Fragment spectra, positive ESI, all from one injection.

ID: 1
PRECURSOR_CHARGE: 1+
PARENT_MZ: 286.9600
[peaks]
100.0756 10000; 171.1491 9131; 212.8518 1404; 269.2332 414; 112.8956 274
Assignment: No annotation. tR 0.3 min.

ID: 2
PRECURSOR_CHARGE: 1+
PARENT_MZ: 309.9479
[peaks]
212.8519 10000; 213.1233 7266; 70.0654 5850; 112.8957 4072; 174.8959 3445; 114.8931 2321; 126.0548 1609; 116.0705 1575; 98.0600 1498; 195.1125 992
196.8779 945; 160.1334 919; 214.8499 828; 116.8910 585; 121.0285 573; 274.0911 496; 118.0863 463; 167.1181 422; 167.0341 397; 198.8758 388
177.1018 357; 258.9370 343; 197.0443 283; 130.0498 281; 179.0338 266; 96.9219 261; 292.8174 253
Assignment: By mass alone: 98.0600 C5H8NO+, 70.0654 C4H8N+. tR 0.3 min.

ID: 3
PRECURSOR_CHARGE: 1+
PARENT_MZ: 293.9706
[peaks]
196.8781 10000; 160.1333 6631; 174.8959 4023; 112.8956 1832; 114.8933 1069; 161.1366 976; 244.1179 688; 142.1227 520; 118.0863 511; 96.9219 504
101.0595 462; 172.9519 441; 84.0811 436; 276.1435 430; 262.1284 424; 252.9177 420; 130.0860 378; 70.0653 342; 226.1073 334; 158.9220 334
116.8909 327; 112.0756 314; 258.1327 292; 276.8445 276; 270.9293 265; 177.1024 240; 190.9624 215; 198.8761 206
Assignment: No annotation. tR 0.3 min.

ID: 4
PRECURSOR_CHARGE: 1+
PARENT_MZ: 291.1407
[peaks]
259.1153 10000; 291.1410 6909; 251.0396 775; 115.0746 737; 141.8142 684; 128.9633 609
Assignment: Ion formula probably C11H24NaO7+. Another ion of the same compound would help confirm this. tR 1.0 min.
Fragment ions: 291.1410: precursor | 259.1153: C10H20NaO6+ (loss of CH4O) | 115.0746: C6H11O2+ (loss of C5H13NaO5)

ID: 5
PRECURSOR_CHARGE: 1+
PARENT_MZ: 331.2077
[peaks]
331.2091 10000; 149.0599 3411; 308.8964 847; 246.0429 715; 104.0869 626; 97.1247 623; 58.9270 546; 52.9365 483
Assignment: Ion formula probably C15H32NaO6+. Another ion of the same compound would help confirm this. tR 3.4 min.

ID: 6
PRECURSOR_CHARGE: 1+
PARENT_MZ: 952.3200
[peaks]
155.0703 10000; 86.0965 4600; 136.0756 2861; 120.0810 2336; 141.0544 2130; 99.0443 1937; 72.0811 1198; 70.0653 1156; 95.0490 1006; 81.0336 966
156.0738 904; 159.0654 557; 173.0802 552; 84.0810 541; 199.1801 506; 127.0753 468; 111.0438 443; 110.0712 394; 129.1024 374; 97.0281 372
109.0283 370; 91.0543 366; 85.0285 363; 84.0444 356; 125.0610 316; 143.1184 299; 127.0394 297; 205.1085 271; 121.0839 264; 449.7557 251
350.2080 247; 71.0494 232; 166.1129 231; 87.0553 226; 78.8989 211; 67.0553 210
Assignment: By mass alone: 159.0654 C7H11O4+, 155.0703 C8H11O3+, 141.0544 C7H9O3+, 136.0756 C8H10NO+, 120.0810 C8H10N+, 99.0443 C5H7O2+, 95.0490 C6H7O+, 86.0965 C5H12N+, 84.0810 C5H10N+, 81.0336 C5H5O+, 72.0811 C4H10N+, 70.0653 C4H8N+. tR 4.8 min.

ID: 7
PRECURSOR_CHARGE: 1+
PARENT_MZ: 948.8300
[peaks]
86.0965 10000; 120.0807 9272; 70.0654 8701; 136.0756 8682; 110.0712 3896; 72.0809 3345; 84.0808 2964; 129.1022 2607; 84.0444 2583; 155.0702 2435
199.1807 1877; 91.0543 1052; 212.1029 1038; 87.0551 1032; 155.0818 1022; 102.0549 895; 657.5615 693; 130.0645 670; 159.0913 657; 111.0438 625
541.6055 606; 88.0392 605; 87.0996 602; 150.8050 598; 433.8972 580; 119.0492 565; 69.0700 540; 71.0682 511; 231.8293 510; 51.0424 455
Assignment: By mass alone: 159.0913 C10H11N2+, 155.0818 C7H11N2O2+, 155.0702 C8H11O3+, 136.0756 C8H10NO+, 130.0645 C9H8N+, 129.1022 C6H13N2O+, 120.0807 C8H10N+, 111.0438 C6H7O2+, 110.0712 C5H8N3+, 102.0549 C4H8NO2+, 91.0543 C7H7+, 88.0392 C3H6NO2+, 87.0551 C3H7N2O+, 86.0965 C5H12N+, 84.0808 C5H10N+, 84.0444 C4H6NO+, 72.0809 C4H10N+, 70.0654 C4H8N+, 69.0700 C5H9+. tR 4.9 min.

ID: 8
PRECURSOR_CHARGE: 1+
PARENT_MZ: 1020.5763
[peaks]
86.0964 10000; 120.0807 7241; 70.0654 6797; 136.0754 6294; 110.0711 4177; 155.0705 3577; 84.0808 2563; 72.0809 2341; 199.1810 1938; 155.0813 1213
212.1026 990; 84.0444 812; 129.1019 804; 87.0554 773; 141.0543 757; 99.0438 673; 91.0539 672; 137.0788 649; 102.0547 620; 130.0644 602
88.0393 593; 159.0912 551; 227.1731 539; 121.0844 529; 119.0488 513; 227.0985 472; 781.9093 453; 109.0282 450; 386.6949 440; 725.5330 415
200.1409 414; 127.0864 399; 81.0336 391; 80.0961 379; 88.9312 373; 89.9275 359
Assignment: By mass alone: 159.0912 C10H11N2+, 155.0813 C7H11N2O2+, 155.0705 C8H11O3+, 141.0543 C7H9O3+, 136.0754 C8H10NO+, 129.1019 C6H13N2O+, 120.0807 C8H10N+, 110.0711 C5H8N3+, 102.0547 C4H8NO2+, 99.0438 C5H7O2+, 91.0539 C7H7+, 88.0393 C3H6NO2+, 87.0554 C3H7N2O+, 86.0964 C5H12N+, 84.0808 C5H10N+, 84.0444 C4H6NO+, 72.0809 C4H10N+, 70.0654 C4H8N+. tR 4.9 min.

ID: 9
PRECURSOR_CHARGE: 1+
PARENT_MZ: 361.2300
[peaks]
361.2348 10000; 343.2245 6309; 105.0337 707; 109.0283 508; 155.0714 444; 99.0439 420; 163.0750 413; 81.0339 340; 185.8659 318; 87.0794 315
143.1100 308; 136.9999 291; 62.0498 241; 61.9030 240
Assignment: By mass alone: 109.0283 C6H5O2+, 99.0439 C5H7O2+, 81.0339 C5H5O+. tR 5.2 min.

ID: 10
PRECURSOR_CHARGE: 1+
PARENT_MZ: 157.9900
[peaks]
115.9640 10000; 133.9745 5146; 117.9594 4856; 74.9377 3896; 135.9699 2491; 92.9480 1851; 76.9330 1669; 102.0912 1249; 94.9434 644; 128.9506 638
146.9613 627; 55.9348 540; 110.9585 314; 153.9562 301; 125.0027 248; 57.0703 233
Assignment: Likely inorganic or metal-containing ion. tR 7.4 min.

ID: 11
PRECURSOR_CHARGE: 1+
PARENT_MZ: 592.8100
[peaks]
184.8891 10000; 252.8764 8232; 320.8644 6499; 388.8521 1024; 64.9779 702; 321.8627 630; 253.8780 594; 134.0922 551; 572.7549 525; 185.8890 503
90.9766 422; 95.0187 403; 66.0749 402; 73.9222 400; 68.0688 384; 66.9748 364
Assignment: Likely inorganic or metal-containing ion. tR 11.8 min.

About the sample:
Organism or sample type: Homo sapiens
MS platform: Q Exactive
Material: saliva
Time: 12:00 h
Extract: 80% methanol
Dataset: SEED - Saliva Dataset
Tags: saliva, human, SEED
